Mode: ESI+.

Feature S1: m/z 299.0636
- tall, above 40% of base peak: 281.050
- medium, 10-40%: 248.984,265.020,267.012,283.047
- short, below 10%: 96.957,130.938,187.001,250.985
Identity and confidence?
Reads as siloxane background ion. Confidence 0.95. Eluted at 264 s.

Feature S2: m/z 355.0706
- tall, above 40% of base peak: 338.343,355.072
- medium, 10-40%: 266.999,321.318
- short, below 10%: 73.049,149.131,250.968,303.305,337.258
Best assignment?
Reads as siloxane background ion. A better scan would help confirm this. Confidence 0.93. Eluted at 266 s.

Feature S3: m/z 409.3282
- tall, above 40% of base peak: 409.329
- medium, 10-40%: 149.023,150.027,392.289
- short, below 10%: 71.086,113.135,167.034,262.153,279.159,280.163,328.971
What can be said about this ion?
Best ion formula, uncertain: C23H46NaO4+. Another ion of the same compound would help confirm this. Eluted at 267 s.

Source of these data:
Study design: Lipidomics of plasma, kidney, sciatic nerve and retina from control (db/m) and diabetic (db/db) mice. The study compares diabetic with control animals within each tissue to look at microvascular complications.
Run type: pooled QC
Dataset: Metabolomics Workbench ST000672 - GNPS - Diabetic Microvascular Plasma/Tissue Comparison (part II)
